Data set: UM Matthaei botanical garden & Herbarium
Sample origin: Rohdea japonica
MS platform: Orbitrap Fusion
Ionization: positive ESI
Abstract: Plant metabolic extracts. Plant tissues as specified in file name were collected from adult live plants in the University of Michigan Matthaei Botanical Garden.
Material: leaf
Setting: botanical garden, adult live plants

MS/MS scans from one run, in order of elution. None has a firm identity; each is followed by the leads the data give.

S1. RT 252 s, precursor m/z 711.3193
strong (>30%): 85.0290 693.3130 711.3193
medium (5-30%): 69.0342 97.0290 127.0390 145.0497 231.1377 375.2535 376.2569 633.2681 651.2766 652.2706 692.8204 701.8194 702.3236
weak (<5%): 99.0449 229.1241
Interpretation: Low-mass fragments fit 145.0497 C6H9O4+, 127.0390 C6H7O3+.

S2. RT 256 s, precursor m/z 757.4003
strong (>30%): 319.1905 [C19H27O4+] 463.3047 [C27H43O6+]
medium (5-30%): 57.0343 [C3H5O+] 73.0291 [C3H5O2+] 85.0290 [C4H5O2+] 97.0288 [C5H5O2+] 109.0650 [C7H9O+] 115.0390 [C5H7O3+] 115.0756 [C6H11O2+] 127.0394 [C6H7O3+] 167.1066 [C10H15O2+] 301.1801 [C19H25O3+] 451.2306 595.3502
weak (<5%): 69.0706 [C5H9+] 145.0503 445.2935 745.8694
Interpretation: Tentative composition C38H61O15+. Confidence 0.64.

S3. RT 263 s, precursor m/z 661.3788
strong (>30%): 319.1903 [C19H27O4+] 463.3051 [C27H43O6+]
medium (5-30%): 69.0706 [C5H9+] 85.0291 [C4H5O2+] 115.0757 [C6H11O2+] 167.1066 [C10H15O2+] 301.1799 [C19H25O3+] 625.3589 [C33H53O11+ (2 H2O lost)]
weak (<5%): 95.0859 97.0652 109.0650 127.0395 145.0500 273.1851 283.1692 331.2273 445.2933 481.3148
Interpretation: Tentative composition C33H57O13+. This ion alone may not settle the call. Confidence 0.74.

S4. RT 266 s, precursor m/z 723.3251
strong (>30%): 301.1797 [C19H25O3+] 319.1903 [C19H27O4+] 481.3160 [C27H45O7+]
medium (5-30%): 69.0706 [C5H9+] 85.0290 [C4H5O2+] 97.0289 [C5H5O2+] 97.0652 [C6H9O+] 109.0651 [C7H9O+] 115.0756 [C6H11O2+] 127.0390 [C6H7O3+] 145.0494 [C6H9O4+] 167.1067 [C10H15O2+] 265.1588 [C19H21O+] 283.1692 [C19H23O2+] 331.2262 [C21H31O3+] 445.2956 [C27H41O5+] 643.3686 [C33H55O12+ (SO3 lost)]
weak (<5%): 313.2159 [C21H29O2+]
Interpretation: Ion C33H55O15S+, likely [M+H]+ of C33H54O15S; structure open. Confidence 0.82.

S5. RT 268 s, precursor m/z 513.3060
strong (>30%): 265.1586 [C19H21O+] 283.1692 301.1797 319.1904 [C19H27O4+] 495.2958 [C27H43O8+ (H2O lost)] 513.3069 [precursor]
medium (5-30%): 83.0497 [C5H7O+] 111.0444 [C6H7O2+] 129.0549 [C6H9O3+] 145.1014 [C11H13+] 147.1170 [C11H15+] 157.1011 [C12H13+] 237.1634 [C18H21+] 247.1480 [C19H19+] 255.1736 [C18H23O+] 337.2005 [C19H29O5+] 421.2581 [C24H37O6+ (C3H8O3 lost)] 477.2835 [C27H41O7+ (2 H2O lost)]
Interpretation: Ion C27H45O9+, likely [M+H]+ of C27H44O9; structure open. Confidence 0.81.
Possible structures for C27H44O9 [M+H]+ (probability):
- CC(O)(CO)CCC(O)C(C)(O)C1CCC2(O)C3=CC(=O)C4(O)CC(O)C(O)CC4(C)C3CCC12C (0.14)
- 11alpha,20,24-trihydroxyecdysone, CC(C)(O)C(O)CC(O)C(C)(O)C1CCC2(O)C3=CC(=O)C4CC(O)C(O)CC4(C)C3C(O)CC12C (0.13)
- CC(C)(O)C(O)CC(O)C(C)(O)C1CCC2(O)C3=CC(=O)C4(O)CC(O)C(O)CC4(C)C3CCC12C (0.03)
- not listed (0.70)

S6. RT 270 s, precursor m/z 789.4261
strong (>30%): 85.0290 [C4H5O2+] 267.1741 [C19H23O+] 269.1896 [C19H25O+] 285.1849 [C19H25O2+] 287.2005 [C19H27O2+] 303.1951 [C19H27O3+] 411.2893 [C27H39O3+] 429.2998 [C27H41O4+]
medium (5-30%): 115.0755 [C6H11O2+] 145.0494 [C6H9O4+] 167.1058 [C10H15O2+] 251.1793 [C19H23+] 393.2782 [C27H37O2+] 447.3074 465.3195 573.3422 591.3495 627.3705
Interpretation: Ion C39H65O16+, likely [M+H]+ of C39H64O16; structure open. Confidence 0.87.

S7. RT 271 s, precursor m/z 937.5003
strong (>30%): 85.0289 [C4H5O2+] 145.0496 [C6H9O4+] 253.1951 [C19H25+] 271.2055 [C19H27O+] 289.2161 [C19H29O2+] 415.3205 [C27H43O3+] 433.3312 [C27H45O4+] 595.3844 [C33H55O9+]
medium (5-30%): 97.0290 [C5H5O2+] 109.0653 [C7H9O+] 115.0756 [C6H11O2+] 127.0392 [C6H7O3+] 147.1169 [C11H15+] 167.1066 [C10H15O2+] 397.3105 [C27H41O2+] 451.2695 [C25H39O7+] 577.3731 [C33H53O8+] 757.4389 [C39H65O14+]
Interpretation: Ion C45H77O20+, likely [M+H]+ of C45H76O20; structure open. Confidence 0.98.
Possible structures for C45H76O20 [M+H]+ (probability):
- CC(CCC1(O)OC2CC3C4CC(O)C5CC(OC6OC(CO)C(O)C(O)C6OC6OC(CO)C(O)C(O)C6O)CCC5(C)C4CCC3(C)C2C1C)COC1OC(CO)C(O)C(O)C1O (0.07)
- CC(CCC1(O)OC2CC3C4CCC5CC(O)CCC5(C)C4CC(OC4OC(CO)C(O)C(OC5OC(CO)C(O)C(O)C5O)C4O)C3(C)C2C1C)COC1OC(CO)C(O)C(O)C1O (0.04)
- not listed (0.89)

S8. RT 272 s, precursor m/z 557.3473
strong (>30%): 253.1949 [C19H25+]
medium (5-30%): 85.0290 [C4H5O2+] 95.0859 [C7H11+] 105.0702 [C8H9+] 113.0600 [C6H9O2+] 123.0805 [C8H11O+] 135.1168 [C10H15+] 147.1168 [C11H15+] 157.1011 [C12H13+] 161.1325 [C12H17+] 377.2830 [C27H37O+] 395.2944 [C27H39O2+]
weak (<5%): 71.0498 127.0392 [C6H7O3+] 131.0858 [C10H11+] 145.0495 [C6H9O4+] 165.0914 [C10H13O2+] 171.1168 [C13H15+]
Interpretation: Ion C33H49O7+, likely [M+H]+ of C33H48O7; structure open. Confidence 0.73.

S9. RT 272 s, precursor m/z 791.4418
strong (>30%): 269.1898 [C19H25O+] 287.2005 [C19H27O2+] 413.3047 [C27H41O3+] 431.3151 [C27H43O4+] 575.3566
medium (5-30%): 85.0290 [C4H5O2+] 115.0756 [C6H11O2+] 121.0648 [C8H9O+] 167.1064 [C10H15O2+] 251.1793 [C19H23+] 281.2261 [C21H29+] 299.2380 [C21H31O+] 395.2941 [C27H39O2+] 449.2528 [C25H37O7+] 593.3680 [C33H53O9+]
weak (<5%): 69.0705 [C5H9+] 109.0651 145.0496
Interpretation: [M+H]+ of C39H66O16; probably CC(CCC1(O)OC2CC3C4CCC5(O)CC(OC6OC(CO)C(O)C(O)C6O)C(O)CC5(C)C4CCC3(C)C2C1C)COC1OC(CO)C(O)C(O)C1O or a near isomer. Confidence 0.81.

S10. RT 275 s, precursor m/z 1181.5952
strong (>30%): 85.0289 [C4H5O2+] 129.0547 [C6H9O3+] 253.1948 [C19H25+] 271.2055 [C19H27O+] 289.2159 [C19H29O2+] 415.3204 [C27H43O3+]
medium (5-30%): 97.0288 [C5H5O2+] 109.0651 [C7H9O+] 111.0444 [C6H7O2+] 127.0391 [C6H7O3+] 145.0495 [C6H9O4+] 147.0654 [C6H11O4+] 167.1066 [C10H15O2+] 397.3095 [C27H41O2+] 433.3313 [C27H45O4+] 435.2741 [C25H39O6+] 579.3893 857.4898 [C44H73O16+]
Interpretation: Tentatively CC(CCC1(O)OC2CC3C4CC=C5CC(OC6OC(CO)C(OC7OC(C)C(O)C(O)C7O)C(OC7OCC(O)C(O)C7O)C6OC6OC(C)C(O)C(O)C6O)CCC5(C)C4CCC3(C)C2C1C)COC1OC(CO)C(O)C(O)C1O or a related isomer (C56H92O26, [M+H]+). Class: Steroids and steroid derivatives. Confidence 0.52.

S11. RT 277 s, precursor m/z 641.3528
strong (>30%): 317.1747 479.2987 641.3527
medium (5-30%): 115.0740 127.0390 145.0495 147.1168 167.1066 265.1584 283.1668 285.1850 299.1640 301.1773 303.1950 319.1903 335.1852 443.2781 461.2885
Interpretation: Composition C33H53O12+; not identified further.

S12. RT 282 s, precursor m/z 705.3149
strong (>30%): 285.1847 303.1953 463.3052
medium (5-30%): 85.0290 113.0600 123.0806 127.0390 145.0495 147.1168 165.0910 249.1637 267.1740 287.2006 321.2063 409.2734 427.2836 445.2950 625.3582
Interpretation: Candidate ion formulas, none certain: C38H49N4O5S2+, score 0.26. Neutral losses: SO3 to 625.3582. Low-mass fragments fit 165.0910 C10H13O2+, 147.1168 C11H15+, 145.0495 C6H9O4+, 127.0390 C6H7O3+, 123.0806 C8H11O+, 113.0600 C6H9O2+.

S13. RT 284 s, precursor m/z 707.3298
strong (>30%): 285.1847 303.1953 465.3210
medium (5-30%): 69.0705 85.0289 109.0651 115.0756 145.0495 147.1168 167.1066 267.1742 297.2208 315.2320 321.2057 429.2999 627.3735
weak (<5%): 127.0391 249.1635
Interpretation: Candidate ion formulas, none certain: C33H55O14S+, score 0.13; C36H51O14+, score 0.08. Neutral losses: SO3 to 627.3735. Low-mass fragments fit 147.1168 C11H15+, 145.0495 C6H9O4+, 115.0756 C6H11O2+, 109.0651 C7H9O+, 85.0289 C4H5O2+.

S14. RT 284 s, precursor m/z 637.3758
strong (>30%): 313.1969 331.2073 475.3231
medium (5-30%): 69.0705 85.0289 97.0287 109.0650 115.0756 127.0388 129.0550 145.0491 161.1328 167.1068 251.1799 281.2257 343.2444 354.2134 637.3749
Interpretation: Neutral losses: C6H10O5 to 475.3231. Low-mass fragments fit 167.1068 C10H15O2+, 161.1328 C12H17+, 129.0550 C6H9O3+, 127.0388 C6H7O3+, 115.0756 C6H11O2+, 109.0650 C7H9O+, 97.0287 C5H5O2+, 85.0289 C4H5O2+.

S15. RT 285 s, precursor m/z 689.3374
strong (>30%): 229.1222 [C15H17O2+] 303.1940 331.1538 [C19H23O5+] 349.1646 [C19H25O6+] 367.1748 [C19H27O7+] 509.2743 [C27H41O9+] 527.2845 [C27H43O10+]
medium (5-30%): 85.0290 [C4H5O2+] 115.0755 [C6H11O2+] 145.0493 [C6H9O4+] 285.1845 [C19H25O2+] 303.1592 [C18H23O4+] 313.1437 [C19H21O4+] 447.3108 [C27H43O5+] 451.2323 [C24H35O8+] 455.2430 473.2503 491.2655 [C27H39O8+]
Interpretation: Tentative composition C33H53O15+. Confidence 0.58.
Possible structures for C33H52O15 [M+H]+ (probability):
- CC1COC2(CC1OC1OC(CO)C(O)C(O)C1O)OC1CC3C4C(O)C(=O)C5(O)C(O)C(O)C(O)C(O)C5(C)C4CCC3(C)C1C2C (0.10)
- not listed (0.90)

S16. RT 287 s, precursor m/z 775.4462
strong (>30%): 253.1948 [C19H25+] 271.2056 [C19H27O+] 289.2161 [C19H29O2+] 415.3206 [C27H43O3+] 577.3736 [C33H53O8+]
medium (5-30%): 69.0705 [C5H9+] 85.0289 [C4H5O2+] 115.0757 [C6H11O2+] 127.0388 [C6H7O3+] 145.0498 [C6H9O4+] 147.1168 [C11H15+] 167.1065 [C10H15O2+] 283.2415 [C21H31+] 301.2515 397.3094 [C27H41O2+] 433.3313 [C27H45O4+] 595.3854 [C33H55O9+]
weak (<5%): 379.2996 [C27H39O+]
Interpretation: Tentative composition C39H67O15+. This ion alone may not settle the call. Confidence 0.56.

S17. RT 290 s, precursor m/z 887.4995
strong (>30%): 71.0498 [C4H7O+] 85.0289 [C4H5O2+] 129.0547 [C6H9O3+] 271.2055 [C19H27O+] 289.2160 [C19H29O2+] 433.3311 [C27H45O4+]
medium (5-30%): 83.0497 [C5H7O+] 109.0650 [C7H9O+] 111.0443 [C6H7O2+] 147.0651 [C6H11O4+] 163.0599 [C6H11O5+] 167.1065 [C10H15O2+] 239.0914 [C12H15O5+] 253.1948 [C19H25+] 283.2411 415.3205 [C27H43O3+] 435.2733 [C25H39O6+] 579.3907 [C33H55O8+]
Interpretation: Ion C45H75O17+, likely [M+H]+ of C45H74O17; structure open. Confidence 0.82.
Possible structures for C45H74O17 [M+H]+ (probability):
- CC1CCC2(OC1)OC1CC3C4CCC5CC(OC6OC(CO)C(OC7OC(C)C(O)C(O)C7O)C(O)C6OC6OC(C)C(O)C(O)C6O)C(O)CC5(C)C4CCC3(C)C1C2C (0.14)
- b-Chlorogenin 3-[2'',4''-dirhamnosylglucoside], CC1CCC2(OC1)OC1CC3C4CC(O)C5CC(OC6OC(CO)C(OC7OC(C)C(O)C(O)C7O)C(O)C6OC6OC(C)C(O)C(O)C6O)CCC5(C)C4CCC3(C)C1C2C (0.06)
- not listed (0.80)

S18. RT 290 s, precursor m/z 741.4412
strong (>30%): 71.0498 [C4H7O+] 85.0290 [C4H5O2+] 129.0548 [C6H9O3+] 253.1951 [C19H25+] 271.2055 [C19H27O+] 289.2161 [C19H29O2+] 435.2741 [C25H39O6+] 579.3892 [C33H55O8+]
medium (5-30%): 69.0705 [C5H9+] 109.0652 [C7H9O+] 115.0756 [C6H11O2+] 147.0652 [C6H11O4+] 147.1166 [C11H15+] 167.1067 [C10H15O2+] 283.2417 [C21H31+] 415.3195 417.2637 [C25H37O5+] 433.3310 [C27H45O4+]
Interpretation: Tentatively CC1CCC2(OC1)OC1CC3C4CC(O)C5CC(OC6OC(CO)C(OC7OC(C)C(O)C(O)C7O)C(O)C6O)CCC5(C)C4CCC3(C)C1C2C or a related isomer (C39H64O13, [M+H]+). Class: Steroids and steroid derivatives. Confidence 0.51.

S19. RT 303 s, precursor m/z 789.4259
strong (>30%): 269.1898 [C19H25O+] 287.2006 [C19H27O2+] 411.2890 [C27H39O3+] 429.2998 [C27H41O4+] 447.3099 [C27H43O5+]
medium (5-30%): 85.0288 [C4H5O2+] 251.1791 [C19H23+] 353.2479 [C24H33O2+] 371.2577 [C24H35O3+] 393.2785 [C27H37O2+] 591.3513 609.3631 [C33H53O10+]
weak (<5%): 143.1067 145.0495 167.0701 449.2530 [C25H37O7+] 465.3208 573.3411
Interpretation: Tentative composition C39H65O16+. Confidence 0.83.

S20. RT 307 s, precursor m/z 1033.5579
strong (>30%): 85.0289 [C4H5O2+] 129.0547 [C6H9O3+] 253.1948 [C19H25+] 271.2055 [C19H27O+] 871.5042 [C45H75O16+]
medium (5-30%): 97.0288 [C5H5O2+] 111.0443 [C6H7O2+] 129.0911 [C7H13O2+] 147.0652 [C6H11O4+] 147.1166 [C11H15+] 163.0600 [C6H11O5+] 283.2421 [C21H31+] 289.2160 [C19H29O2+] 411.3259 [C28H43O2+] 417.2642 [C25H37O5+] 429.3366 [C28H45O3+] 435.2737 [C25H39O6+] 447.3476 [C28H47O4+]
Interpretation: Tentatively CC(CCC1(O)OC2CC3C4CC=C5CC(OC6OC(CO)C(O)C(OC7OCC(C)C(O)C7O)C6OC6OC(C)C(O)C(O)C6O)CCC5(C)C4CCC3(C)C2C1C)COC1OC(CO)C(O)C(O)C1O or a related isomer (C51H84O21, [M+H]+). Confidence 0.50.

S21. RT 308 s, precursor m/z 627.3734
strong (>30%): 269.1901 [C19H25O+] 287.2000 [C19H27O2+] 303.1962 [C19H27O3+] 429.3001 [C27H41O4+] 447.3100 [C27H43O5+] 465.3210 [C27H45O6+]
medium (5-30%): 85.0290 [C4H5O2+] 113.0965 [C7H13O+] 145.1013 [C11H13+] 163.1116 [C11H15O+] 167.1064 [C10H15O2+] 181.1221 [C11H17O2+] 251.1795 [C19H23+] 267.1739 [C19H23O+] 271.2051 [C19H27O+] 285.1853 [C19H25O2+] 393.2786 411.2891
Interpretation: Ion C33H55O11+, likely [M+H]+ of C33H54O11; structure open. Confidence 0.75.

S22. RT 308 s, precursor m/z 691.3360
strong (>30%): 287.2003 [C19H27O2+] 305.2110 [C19H29O3+] 385.1675 [C19H29O6S+] 449.3259 [C27H45O5+]
medium (5-30%): 69.0706 [C5H9+] 85.0290 [C4H5O2+] 109.0651 [C7H9O+] 115.0757 [C6H11O2+] 127.0390 [C6H7O3+] 167.1065 [C10H15O2+] 251.1799 [C19H23+] 269.1898 [C19H25O+] 299.2361 367.1573 [C19H27O5S+] 395.2940 [C27H39O2+] 413.3049 [C27H41O3+] 529.2830 [C27H45O8S+] 611.3796 [C33H55O10+ (SO3 lost)]
Interpretation: Ion C33H55O13S+, likely [M+H]+ of C33H54O13S; structure open. Class: Steroids and steroid derivatives. Confidence 0.77.

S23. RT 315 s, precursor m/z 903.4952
strong (>30%): 85.0289 [C4H5O2+] 129.0547 [C6H9O3+] 271.2054 [C19H27O+] 289.2160 [C19H29O2+] 431.3156 [C27H43O4+] 449.3263 [C27H45O5+]
medium (5-30%): 71.0498 [C4H7O+] 83.0497 [C5H7O+] 111.0444 [C6H7O2+] 147.0655 [C6H11O4+] 239.0914 [C12H15O5+] 253.1946 [C19H25+] 373.2720 395.2950 [C27H39O2+] 413.3054 [C27H41O3+] 577.3757 595.3834 [C33H55O9+]
weak (<5%): 431.2570
Interpretation: Ion C45H75O18+, likely [M+H]+ of C45H74O18; structure open. Class: Steroids and steroid derivatives. Confidence 0.84.

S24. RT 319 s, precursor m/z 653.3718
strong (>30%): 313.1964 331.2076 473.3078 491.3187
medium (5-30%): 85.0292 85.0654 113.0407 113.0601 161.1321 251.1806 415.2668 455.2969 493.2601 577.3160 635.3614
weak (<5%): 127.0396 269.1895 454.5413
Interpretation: Neutral losses: H2O to 635.3614, C6H10O5 to 491.3187, C6H12O6 to 473.3078. Low-mass fragments fit 161.1321 C12H17+, 113.0601 C6H9O2+.

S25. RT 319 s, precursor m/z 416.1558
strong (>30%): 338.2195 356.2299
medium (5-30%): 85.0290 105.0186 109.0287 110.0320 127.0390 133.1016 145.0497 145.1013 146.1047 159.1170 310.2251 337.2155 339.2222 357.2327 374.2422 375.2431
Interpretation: Composition C18H26NO10+; not identified further. This scan alone may not settle the call. Some main peaks are unassigned, so the spectrum may be mixed.
